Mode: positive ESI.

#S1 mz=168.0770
84.9599 104
95.0605 999 C5H7N2+ loss of C2H3NO2
96.0637 31
124.0871 113 C6H10N3+ loss of CO2
128.0194 36
130.9818 52
144.9977 88
168.0770 585 C7H10N3O2+ (precursor)
-> Likely Spinacine, O=C(O)C1Cc2[nH]cnc2CN1 (C7H9N3O2, [M+H]+). Class: Carboxylic acids and derivatives. (p = 0.84). RT = 0.3 min.
Candidates for C7H9N3O2 [M+H]+, with the chance of each: Spinacine, O=C(O)C1Cc2[nH]cnc2CN1 (84%); other (16%)

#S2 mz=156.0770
58.0657 31
72.9375 124
74.0967 64
74.9378 74
83.0607 39
90.9477 43
95.0606 59 C5H7N2+ loss of CH3NO2
110.0714 999 C5H8N3+ loss of CH2O2
113.9638 155
115.9545 32
115.9641 238
130.0630 44
131.9742 71
133.9647 33
133.9748 80
156.0770 150 C6H10N3O2+ (precursor)
-> [M+H]+ of C6H9N3O2; probably histidine, NC(Cc1c[nH]cn1)C(=O)O or a near isomer. Class: Carboxylic acids and derivatives. (p = 0.79). RT = 0.3 min.
Candidates for C6H9N3O2 [M+H]+, with the chance of each: histidine, NC(Cc1c[nH]cn1)C(=O)O (44%); other (56%)

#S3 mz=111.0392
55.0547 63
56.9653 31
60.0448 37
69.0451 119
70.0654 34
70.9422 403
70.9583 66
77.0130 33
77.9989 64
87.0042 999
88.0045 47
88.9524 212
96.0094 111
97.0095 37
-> No formula scored well. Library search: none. RT = 3.6 min

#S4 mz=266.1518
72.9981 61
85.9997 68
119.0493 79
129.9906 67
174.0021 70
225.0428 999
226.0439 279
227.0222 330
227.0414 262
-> Likely siloxane background ion. (p = 0.95). RT = 4.7 min

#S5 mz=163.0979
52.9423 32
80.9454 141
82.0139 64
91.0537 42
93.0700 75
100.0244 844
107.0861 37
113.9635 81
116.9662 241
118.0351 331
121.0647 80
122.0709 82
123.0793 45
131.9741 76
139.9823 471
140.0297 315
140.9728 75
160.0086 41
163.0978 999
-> Tentative composition C8H11N4+. The call may need more than this one scan. Much of the strong signal is not assigned to this ion. RT = 5.2 min

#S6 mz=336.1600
90.0230 31
123.1171 150 C9H15+
124.1121 331 C8H14N+
136.0524 999 C5H11ClNO+
194.9556 37
336.1590 157 C15H27ClNO5+ (precursor)
-> Tentative composition C15H27ClNO5+. (p = 0.50). RT = 5.3 min

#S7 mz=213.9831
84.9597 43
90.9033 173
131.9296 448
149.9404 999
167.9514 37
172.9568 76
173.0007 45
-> Likely inorganic or metal-containing ion. (p = 0.80). RT = 5.7 min

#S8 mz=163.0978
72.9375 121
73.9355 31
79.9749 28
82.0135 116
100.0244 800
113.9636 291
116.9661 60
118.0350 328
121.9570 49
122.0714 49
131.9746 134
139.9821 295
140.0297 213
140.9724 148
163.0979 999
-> Tentative composition C8H11N4+. The call may need more than this one scan. Much of the strong signal is not assigned to this ion. RT = 5.7 min

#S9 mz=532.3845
54.9529 49
57.0704 471 C4H9+ (*C(C)(C)C)
71.0594 50
87.0442 67 C4H7O2+
89.0599 999
121.0653 430 C8H9O+
133.0858 779
147.0808 65 C10H11O+
165.0917 245 C10H13O2+
177.1121 119
233.1913 311 C16H25O+ (*CCOc1ccc(C(C)(C)CC(C)(C)C)cc1)
277.2175 320 C18H29O2+ (*CCOCCOc1ccc(C(C)(C)CC(C)(C)C)cc1)
321.2437 77
396.3846 68 C25H50NO2+ loss of C3H4O6
403.2362 70
-> Likely CC(C)(C)CC(C)(C)c1ccc(OCCOCCOCCOCCOCCOCCOCCO)cc1 (C28H50O8, [M+NH4]+). Class: Benzene and substituted derivatives. (p = 0.78). RT = 6.5 min.
Candidates for C28H50O8 [M+NH4]+, with the chance of each: CC(C)(C)CC(C)(C)c1ccc(OCCOCCOCCOCCOCCOCCOCCO)cc1 (78%); other (22%)

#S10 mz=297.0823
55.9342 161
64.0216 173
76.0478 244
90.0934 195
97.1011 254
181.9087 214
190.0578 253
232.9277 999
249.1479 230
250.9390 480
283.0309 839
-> Likely metal adduct ion. This scan alone may not settle the call. (p = 0.78). RT = 7.6 min

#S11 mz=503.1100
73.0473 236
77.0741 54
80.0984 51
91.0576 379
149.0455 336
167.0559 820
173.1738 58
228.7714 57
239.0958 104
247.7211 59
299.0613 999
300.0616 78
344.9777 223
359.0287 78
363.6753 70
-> Likely siloxane background ion. (p = 0.95). RT = 8.3 min

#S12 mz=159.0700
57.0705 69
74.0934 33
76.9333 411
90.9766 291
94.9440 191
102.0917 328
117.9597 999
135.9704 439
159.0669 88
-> Likely inorganic or metal-containing ion. (p = 0.80). RT = 8.7 min

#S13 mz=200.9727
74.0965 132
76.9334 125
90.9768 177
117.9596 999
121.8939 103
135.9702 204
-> Likely inorganic or metal-containing ion. (p = 0.80). RT = 9.0 min

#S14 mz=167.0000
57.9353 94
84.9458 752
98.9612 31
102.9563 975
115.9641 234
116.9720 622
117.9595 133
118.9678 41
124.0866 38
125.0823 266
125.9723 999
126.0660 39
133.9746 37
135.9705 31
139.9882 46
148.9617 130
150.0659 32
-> Likely inorganic or metal-containing ion. (p = 0.80). RT = 9.8 min

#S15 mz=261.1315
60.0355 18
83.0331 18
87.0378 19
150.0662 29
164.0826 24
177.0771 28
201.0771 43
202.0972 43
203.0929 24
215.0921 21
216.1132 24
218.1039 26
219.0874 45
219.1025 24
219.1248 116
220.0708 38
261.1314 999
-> Tentative composition C10H22NaO6+. This ion alone may not settle the call. RT = 11.7 min

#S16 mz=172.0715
70.0404 54
72.0446 238 C3H6NO+ loss of C3H4N2O2
83.0856 80
89.0710 329 C3H9N2O+ loss of C3HNO2
130.0611 999 C4H8N3O2+ loss of C2H2O
131.0569 74
145.0759 98
146.0713 108
172.0742 165
-> Likely formula C6H9N3O3 ([M+H]+, ion C6H10N3O3+). (p = 0.88). RT = 11.7 min

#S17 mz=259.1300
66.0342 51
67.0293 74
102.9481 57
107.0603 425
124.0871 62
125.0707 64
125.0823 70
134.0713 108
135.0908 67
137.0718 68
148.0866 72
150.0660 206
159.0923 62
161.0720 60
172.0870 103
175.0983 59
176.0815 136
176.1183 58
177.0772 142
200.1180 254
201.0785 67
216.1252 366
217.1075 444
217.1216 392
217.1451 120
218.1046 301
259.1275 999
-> Neutral losses: HNCO to 216.1252. No formula scored well. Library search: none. RT = 11.7 min

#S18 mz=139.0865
56.0500 80 C3H6N+ loss of C4H5NO
56.9427 17
57.0452 57 C2H5N2+ loss of C5H6O
57.9353 25
59.0608 19 C2H7N2+ loss of C5H4O
69.0450 37 C3H5N2+ loss of C4H6O
70.0654 35 C4H8N+ loss of C3H3NO
72.9374 49
80.0497 23 C5H6N+ loss of C2H5NO
83.0606 14 C4H7N2+ loss of C3H4O
84.0445 36 C4H6NO+ loss of C3H5N
84.0556 17
90.9477 16
96.0555 18
97.0760 154 C5H9N2+ loss of C2H2O
98.0601 113 C5H8NO+ loss of C2H3N
98.0711 91
99.0556 14 C4H7N2O+ loss of C3H4
110.0713 33
111.0553 34 C5H7N2O+ loss of C2H4
111.0669 25
111.0917 23 C6H11N2+ loss of CO
113.9637 32
116.9719 159
121.0760 126 C7H9N2+ loss of H2O
122.0716 29
123.0551 20 C6H7N2O+ loss of CH4
139.0870 999 C7H11N2O+ (precursor)
-> Tentative composition C7H11N2O+. (p = 0.81). RT = 11.8 min

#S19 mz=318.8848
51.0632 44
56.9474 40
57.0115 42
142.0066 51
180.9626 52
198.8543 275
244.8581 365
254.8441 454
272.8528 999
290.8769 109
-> Likely inorganic or metal-containing ion. (p = 0.80). RT = 12.1 min

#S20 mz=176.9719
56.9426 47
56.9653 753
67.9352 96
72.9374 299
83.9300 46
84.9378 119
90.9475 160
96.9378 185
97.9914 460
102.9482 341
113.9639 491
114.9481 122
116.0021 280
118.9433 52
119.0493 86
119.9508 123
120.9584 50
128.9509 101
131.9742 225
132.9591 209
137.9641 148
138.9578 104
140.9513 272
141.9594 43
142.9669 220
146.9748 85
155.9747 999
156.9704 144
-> Likely inorganic or metal-containing ion. (p = 0.80). RT = 12.2 min

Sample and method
Source given for the study: C57BL/6N
Instrument: Q Exactive
Method: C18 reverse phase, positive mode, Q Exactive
Time: post stress
Extract: methanol-water (1:1)
Latitude and longitude as deposited: 42.06 N, 87.67 W
Project: ONR Primary - Stool
